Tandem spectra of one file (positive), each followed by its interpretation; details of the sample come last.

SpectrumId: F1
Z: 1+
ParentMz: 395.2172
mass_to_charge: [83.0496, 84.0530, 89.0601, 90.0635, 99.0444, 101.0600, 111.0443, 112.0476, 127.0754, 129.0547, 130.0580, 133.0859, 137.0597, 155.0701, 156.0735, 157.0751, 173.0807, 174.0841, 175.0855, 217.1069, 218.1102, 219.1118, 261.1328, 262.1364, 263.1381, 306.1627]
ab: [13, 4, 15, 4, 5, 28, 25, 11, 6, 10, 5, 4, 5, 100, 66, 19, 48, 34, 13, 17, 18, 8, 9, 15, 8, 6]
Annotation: Low-mass fragments fit 101.0600 C5H9O2+, 89.0601 C4H9O2+, 83.0496 C5H7O+. It comes off at 3.2 min.

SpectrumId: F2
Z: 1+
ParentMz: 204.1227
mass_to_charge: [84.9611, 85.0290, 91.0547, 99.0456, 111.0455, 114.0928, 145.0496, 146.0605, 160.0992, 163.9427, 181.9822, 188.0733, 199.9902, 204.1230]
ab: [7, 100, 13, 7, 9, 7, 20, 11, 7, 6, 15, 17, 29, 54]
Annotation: The ion is C9H18NO4+. This scan alone may not settle the call. It comes off at 0.8 min.
Assigned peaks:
m/z 85.0290 C4H5O2+
m/z 91.0547 C7H7+
m/z 145.0496 C6H9O4+
m/z 204.1230 C9H18NO4+ precursor

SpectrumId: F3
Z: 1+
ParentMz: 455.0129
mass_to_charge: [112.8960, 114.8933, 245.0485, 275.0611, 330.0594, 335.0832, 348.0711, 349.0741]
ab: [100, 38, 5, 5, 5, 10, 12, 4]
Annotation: Reads as inorganic or metal-containing ion. This scan alone may not settle the call. It comes off at 0.4 min.

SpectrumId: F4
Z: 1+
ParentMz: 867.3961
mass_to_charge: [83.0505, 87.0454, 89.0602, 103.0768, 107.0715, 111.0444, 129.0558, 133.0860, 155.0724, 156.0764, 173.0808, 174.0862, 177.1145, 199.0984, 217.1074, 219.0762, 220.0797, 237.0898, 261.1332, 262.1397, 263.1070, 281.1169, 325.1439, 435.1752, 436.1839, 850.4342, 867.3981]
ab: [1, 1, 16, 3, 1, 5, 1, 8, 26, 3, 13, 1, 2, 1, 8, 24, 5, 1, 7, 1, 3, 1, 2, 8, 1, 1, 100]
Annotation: Low-mass fragments fit 111.0444 C6H7O2+, 89.0602 C4H9O2+. Possible markers: 89.0602 (polyethylene glycol unit). It comes off at 4.4 min.

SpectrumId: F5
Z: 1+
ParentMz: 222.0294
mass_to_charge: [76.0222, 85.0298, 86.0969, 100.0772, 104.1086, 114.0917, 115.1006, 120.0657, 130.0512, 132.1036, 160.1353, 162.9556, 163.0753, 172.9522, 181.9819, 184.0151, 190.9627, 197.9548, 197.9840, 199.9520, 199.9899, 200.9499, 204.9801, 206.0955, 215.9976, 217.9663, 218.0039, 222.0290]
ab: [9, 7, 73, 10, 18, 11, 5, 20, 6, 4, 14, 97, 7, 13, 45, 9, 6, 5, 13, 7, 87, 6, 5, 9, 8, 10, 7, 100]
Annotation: Tentative composition C5H14KNO4P+. It comes off at 0.3 min.

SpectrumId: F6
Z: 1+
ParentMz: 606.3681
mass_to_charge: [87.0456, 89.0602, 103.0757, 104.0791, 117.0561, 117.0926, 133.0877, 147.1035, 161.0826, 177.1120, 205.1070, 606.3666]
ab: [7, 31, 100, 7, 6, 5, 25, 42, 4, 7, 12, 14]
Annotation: Low-mass fragments fit 103.0757 C5H11O2+, 89.0602 C4H9O2+. Possible markers: 89.0602 (polyethylene glycol unit). It comes off at 3.2 min.

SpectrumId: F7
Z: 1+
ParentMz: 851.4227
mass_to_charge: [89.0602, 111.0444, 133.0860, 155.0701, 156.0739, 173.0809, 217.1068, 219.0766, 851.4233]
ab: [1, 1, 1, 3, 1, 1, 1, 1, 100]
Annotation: Low-mass fragments fit 111.0444 C6H7O2+, 89.0602 C4H9O2+. Possible markers: 89.0602 (polyethylene glycol unit). It comes off at 4.4 min.

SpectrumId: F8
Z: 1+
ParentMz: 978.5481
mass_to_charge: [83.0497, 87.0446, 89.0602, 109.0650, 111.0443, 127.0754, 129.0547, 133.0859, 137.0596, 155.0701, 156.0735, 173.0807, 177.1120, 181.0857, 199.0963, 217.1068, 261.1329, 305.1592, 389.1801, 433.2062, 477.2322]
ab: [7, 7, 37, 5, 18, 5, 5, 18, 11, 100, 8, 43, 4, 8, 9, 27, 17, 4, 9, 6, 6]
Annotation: Low-mass fragments fit 89.0602 C4H9O2+, 87.0446 C4H7O2+, 83.0497 C5H7O+. Possible markers: 89.0602 (polyethylene glycol unit). It comes off at 4.5 min.

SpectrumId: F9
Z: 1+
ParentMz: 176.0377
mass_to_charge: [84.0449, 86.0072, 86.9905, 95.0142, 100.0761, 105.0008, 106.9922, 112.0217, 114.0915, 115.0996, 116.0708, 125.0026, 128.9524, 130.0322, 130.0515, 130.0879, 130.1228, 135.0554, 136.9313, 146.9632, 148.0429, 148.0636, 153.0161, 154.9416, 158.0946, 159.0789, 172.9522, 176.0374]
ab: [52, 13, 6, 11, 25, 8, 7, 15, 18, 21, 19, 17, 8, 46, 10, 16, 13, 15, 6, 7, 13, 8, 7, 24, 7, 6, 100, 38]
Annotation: The ion is C6H10NO3S+. This scan alone may not settle the call. It comes off at 0.5 min.

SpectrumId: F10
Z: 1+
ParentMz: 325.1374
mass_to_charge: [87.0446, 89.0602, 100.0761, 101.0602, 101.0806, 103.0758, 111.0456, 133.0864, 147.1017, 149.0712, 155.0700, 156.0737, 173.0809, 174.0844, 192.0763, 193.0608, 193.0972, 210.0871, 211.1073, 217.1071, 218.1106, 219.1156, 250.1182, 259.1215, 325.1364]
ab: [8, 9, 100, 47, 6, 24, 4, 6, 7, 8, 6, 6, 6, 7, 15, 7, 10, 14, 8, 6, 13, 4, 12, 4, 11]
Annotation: Low-mass fragments fit 103.0758 C5H11O2+, 101.0602 C5H9O2+, 100.0761 C5H10NO+, 89.0602 C4H9O2+, 87.0446 C4H7O2+. It comes off at 2.3 min.

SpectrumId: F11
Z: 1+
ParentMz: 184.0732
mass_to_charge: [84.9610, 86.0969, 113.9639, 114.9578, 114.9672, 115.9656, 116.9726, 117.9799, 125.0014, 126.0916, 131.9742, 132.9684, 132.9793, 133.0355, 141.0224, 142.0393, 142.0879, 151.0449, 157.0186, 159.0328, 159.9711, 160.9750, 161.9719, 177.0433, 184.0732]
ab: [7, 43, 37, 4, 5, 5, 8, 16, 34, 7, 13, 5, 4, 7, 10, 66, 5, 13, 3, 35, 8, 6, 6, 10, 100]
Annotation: The ion is C5H15NO4P+. It comes off at 0.7 min.

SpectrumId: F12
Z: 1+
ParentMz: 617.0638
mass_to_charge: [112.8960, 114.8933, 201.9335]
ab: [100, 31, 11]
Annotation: Reads as inorganic or metal-containing ion. It comes off at 0.3 min.

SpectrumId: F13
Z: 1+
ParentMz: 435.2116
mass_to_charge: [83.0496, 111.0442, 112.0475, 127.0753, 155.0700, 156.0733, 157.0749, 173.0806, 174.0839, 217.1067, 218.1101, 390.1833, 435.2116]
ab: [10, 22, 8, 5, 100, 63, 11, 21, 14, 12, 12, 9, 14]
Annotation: Tentative composition C20H33O10+. What was isolated is the M+2 isotope of that ion. It comes off at 4.1 min.

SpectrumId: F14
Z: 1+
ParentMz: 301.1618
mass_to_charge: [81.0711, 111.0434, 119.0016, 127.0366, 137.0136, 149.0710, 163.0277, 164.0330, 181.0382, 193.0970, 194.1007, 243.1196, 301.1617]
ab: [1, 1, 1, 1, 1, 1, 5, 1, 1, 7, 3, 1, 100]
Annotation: The ion is C13H26NaO6+. Another ion of the same compound would help confirm this. It comes off at 2.8 min.

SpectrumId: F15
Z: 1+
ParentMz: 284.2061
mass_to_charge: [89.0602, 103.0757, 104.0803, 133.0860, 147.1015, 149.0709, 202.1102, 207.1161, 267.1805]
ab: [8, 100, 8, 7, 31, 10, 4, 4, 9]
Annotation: Likely 2,5,8,11,14,17-Hexaoxaoctadecane, COCCOCCOCCOCCOCCOC (C12H26O6, [M+NH4]+). It comes off at 2.3 min.
Assigned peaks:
m/z 89.0602 C4H9O2+
m/z 103.0757 C5H11O2+
m/z 147.1015 C7H15O3+
m/z 267.1805 C12H27O6+
Possible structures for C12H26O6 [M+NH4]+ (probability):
2,5,8,11,14,17-Hexaoxaoctadecane, COCCOCCOCCOCCOCCOC (0.81)
other (0.19)

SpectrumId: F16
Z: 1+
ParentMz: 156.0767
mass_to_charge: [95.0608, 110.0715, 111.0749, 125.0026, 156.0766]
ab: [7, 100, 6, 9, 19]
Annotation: Likely histidine, NC(Cc1c[nH]cn1)C(=O)O (C6H9N3O2, [M+H]+). Likely class: Carboxylic acids and derivatives. It comes off at 0.3 min.
Assigned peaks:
m/z 95.0608 C5H7N2+
m/z 110.0715 C5H8N3+ histidine immonium
m/z 156.0766 C6H10N3O2+ precursor
Possible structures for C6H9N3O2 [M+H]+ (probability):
histidine, NC(Cc1c[nH]cn1)C(=O)O (0.78)
other (0.22)

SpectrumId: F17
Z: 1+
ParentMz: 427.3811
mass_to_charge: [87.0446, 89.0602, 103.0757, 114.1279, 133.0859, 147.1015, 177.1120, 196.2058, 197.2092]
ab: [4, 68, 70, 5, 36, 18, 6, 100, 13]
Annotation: Low-mass fragments fit 114.1279 C7H16N+, 103.0757 C5H11O2+, 89.0602 C4H9O2+. Possible markers: 89.0602 (polyethylene glycol unit). It comes off at 2.6 min.

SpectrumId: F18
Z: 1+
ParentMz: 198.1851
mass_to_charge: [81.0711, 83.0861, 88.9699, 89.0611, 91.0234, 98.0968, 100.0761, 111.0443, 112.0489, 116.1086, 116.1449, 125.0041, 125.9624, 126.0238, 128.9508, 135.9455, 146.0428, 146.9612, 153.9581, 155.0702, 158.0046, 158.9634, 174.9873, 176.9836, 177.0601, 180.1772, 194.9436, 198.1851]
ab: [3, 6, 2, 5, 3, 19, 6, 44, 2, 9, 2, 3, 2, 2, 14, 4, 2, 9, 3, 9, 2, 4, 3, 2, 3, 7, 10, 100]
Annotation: Likely formula C12H23NO ([M+H]+, ion C12H24NO+). It comes off at 2.0 min.

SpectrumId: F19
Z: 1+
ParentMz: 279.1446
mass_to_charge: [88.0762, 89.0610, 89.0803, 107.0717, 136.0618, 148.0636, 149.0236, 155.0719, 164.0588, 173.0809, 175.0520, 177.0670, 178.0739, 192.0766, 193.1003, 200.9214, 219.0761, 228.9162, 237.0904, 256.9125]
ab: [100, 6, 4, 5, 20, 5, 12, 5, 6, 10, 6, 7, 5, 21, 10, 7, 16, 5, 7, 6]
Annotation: Likely formula C13H18N4O3 ([M+H]+, ion C13H19N4O3+). It comes off at 1.0 min.
Assigned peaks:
m/z 88.0762 C4H10NO+
m/z 149.0236 C8H5O3+
m/z 177.0670 C9H9N2O2+
m/z 192.0766 C9H10N3O2+
m/z 219.0761 C11H11N2O3+

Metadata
Organism or sample type: Homo sapiens
Acquired on: Q Exactive
Preparation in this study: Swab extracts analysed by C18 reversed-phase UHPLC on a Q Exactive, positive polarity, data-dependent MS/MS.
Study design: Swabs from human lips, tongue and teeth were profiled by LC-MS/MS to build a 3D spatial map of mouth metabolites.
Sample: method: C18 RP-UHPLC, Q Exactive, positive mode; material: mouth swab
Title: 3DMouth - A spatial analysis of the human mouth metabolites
